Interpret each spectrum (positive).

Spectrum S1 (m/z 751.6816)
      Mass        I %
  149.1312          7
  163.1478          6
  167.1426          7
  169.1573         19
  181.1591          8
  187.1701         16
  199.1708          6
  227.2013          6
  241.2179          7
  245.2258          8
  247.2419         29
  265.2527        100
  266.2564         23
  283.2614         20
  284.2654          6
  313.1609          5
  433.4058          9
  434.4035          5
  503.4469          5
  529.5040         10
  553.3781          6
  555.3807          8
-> Tentative composition C47H91O6+. RT = 432 s.
Fragment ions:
- 265.2527: C18H33O+
- 247.2419: C18H31+
- 245.2258: C18H29+
- 227.2013: C14H27O2+
- 187.1701: C11H23O2+
- 181.1591: C12H21O+
- 167.1426: C11H19O+
- 163.1478: C12H19+

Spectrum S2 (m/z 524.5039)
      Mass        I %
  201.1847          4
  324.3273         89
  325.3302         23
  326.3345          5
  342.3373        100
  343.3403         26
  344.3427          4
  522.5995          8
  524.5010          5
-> Tentative composition C33H66NO3+. RT = 437 s.
Fragment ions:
- 524.5010: C33H66NO3+ (precursor)
- 342.3373: C21H44NO2+
- 324.3273: C21H42NO+

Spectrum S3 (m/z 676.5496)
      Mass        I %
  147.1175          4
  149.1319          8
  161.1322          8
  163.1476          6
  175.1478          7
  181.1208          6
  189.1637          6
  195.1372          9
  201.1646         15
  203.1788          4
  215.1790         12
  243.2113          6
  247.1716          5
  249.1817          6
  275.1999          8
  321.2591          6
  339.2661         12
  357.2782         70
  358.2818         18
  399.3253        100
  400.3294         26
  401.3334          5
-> C41H74NO6+; most likely C41H70O6 as [M+NH4]+. No structure assigned. This scan alone may not settle the call. RT = 451 s.
Fragment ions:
- 399.3253: C27H43O2+
- 357.2782: C24H37O2+
- 275.1999: C18H27O2+
- 243.2113: C18H27+
- 215.1790: C16H23+
- 203.1788: C15H23+
- 201.1646: C15H21+
- 195.1372: C12H19O2+
- 189.1637: C14H21+
- 175.1478: C13H19+
- 163.1476: C12H19+
- 161.1322: C12H17+
- 149.1319: C11H17+
- 147.1175: C11H15+

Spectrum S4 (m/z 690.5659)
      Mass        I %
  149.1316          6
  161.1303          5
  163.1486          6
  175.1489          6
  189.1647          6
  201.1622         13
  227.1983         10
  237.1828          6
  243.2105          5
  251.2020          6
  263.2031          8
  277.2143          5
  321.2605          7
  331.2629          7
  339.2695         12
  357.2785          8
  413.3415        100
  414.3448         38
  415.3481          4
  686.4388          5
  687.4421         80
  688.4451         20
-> C42H76NO6+; most likely C42H72O6 as [M+NH4]+. No structure assigned. RT = 465 s

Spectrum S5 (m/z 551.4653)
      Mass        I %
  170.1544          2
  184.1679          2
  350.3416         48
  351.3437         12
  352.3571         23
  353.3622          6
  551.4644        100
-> Formula: undetermined. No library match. RT = 465 s

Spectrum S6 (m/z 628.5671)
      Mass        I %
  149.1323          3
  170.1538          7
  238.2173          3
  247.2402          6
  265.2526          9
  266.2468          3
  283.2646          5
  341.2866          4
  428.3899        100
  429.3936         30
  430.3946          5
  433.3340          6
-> Formula candidates: C41H74NO3+, score 0.57. If C41H74NO3+: fragments: 428.3899 C29H50NO+, 265.2526 C18H33O+, 170.1538 C10H20NO+. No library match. RT = 496 s

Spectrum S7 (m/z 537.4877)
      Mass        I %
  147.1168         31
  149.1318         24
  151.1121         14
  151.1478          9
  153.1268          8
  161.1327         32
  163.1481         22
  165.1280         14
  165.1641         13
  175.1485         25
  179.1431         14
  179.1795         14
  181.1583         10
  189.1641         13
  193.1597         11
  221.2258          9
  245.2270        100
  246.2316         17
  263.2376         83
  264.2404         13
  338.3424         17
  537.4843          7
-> Tentative composition C34H65O4+. RT = 501 s.
Fragment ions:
- 537.4843: C34H65O4+ (precursor)
- 263.2376: C18H31O+
- 245.2270: C18H29+
- 221.2258: C16H29+
- 189.1641: C14H21+
- 181.1583: C12H21O+
- 179.1795: C13H23+
- 179.1431: C12H19O+
- 175.1485: C13H19+
- 165.1641: C12H21+
- 165.1280: C11H17O+
- 163.1481: C12H19+
- 161.1327: C12H17+
- 153.1268: C10H17O+
- 151.1478: C11H19+
- 151.1121: C10H15O+
- 149.1318: C11H17+
- 147.1168: C11H15+

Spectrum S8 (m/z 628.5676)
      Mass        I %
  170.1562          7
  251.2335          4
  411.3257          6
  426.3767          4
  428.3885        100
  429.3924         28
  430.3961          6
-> Formula candidates: C41H74NO3+, score 0.15. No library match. RT = 545 s

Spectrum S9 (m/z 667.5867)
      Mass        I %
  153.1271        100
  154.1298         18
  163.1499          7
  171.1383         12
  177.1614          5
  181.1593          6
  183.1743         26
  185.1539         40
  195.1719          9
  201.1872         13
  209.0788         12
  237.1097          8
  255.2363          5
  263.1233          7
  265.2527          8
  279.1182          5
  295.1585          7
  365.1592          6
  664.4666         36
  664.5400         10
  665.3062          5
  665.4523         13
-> Tentative composition C41H79O6+. RT = 570 s.
Fragment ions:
- 265.2527: C18H33O+
- 185.1539: C11H21O2+
- 183.1743: C12H23O+
- 181.1593: C12H21O+
- 171.1383: C10H19O2+
- 153.1271: C10H17O+

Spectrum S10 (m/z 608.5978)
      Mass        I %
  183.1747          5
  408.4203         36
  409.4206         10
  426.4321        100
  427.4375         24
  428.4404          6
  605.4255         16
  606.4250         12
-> Tentative composition C39H78NO3+. RT = 635 s.
Fragment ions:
- 426.4321: C27H56NO2+
- 408.4203: C27H54NO+
- 183.1747: C12H23O+

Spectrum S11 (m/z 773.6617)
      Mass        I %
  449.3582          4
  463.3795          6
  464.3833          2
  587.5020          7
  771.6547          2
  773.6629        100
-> Tentative composition C47H90NaO6+. This scan alone may not settle the call. RT = 636 s.
Fragment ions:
- 773.6629: C47H90NaO6+ (precursor)
- 587.5020: C36H68NaO4+
- 463.3795: C29H51O4+

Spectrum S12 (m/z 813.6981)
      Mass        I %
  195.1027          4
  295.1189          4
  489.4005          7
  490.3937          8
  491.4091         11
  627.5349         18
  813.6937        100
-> Tentative composition C52H93O6+. RT = 637 s.
Fragment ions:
- 813.6937: C52H93O6+ (precursor)
- 627.5349: C41H71O4+
- 491.4091: C31H55O4+

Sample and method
MS platform: maXis
Study design: Synthetic mixtures of acyl esters were made by esterification with fatty acids of different chain lengths and analysed by LC-MS/MS to create reference MS/MS spectra. These spectra support reverse metabolomics searches of public data. No biological comparison is designed.
Run type: standard
Method: LC-MS/MS, maXis Q-ToF, positive mode
Material: synthetic acyl ester mixture with fatty acid C12:0
Study: Synthetic mixtures of acyl esters
Accession: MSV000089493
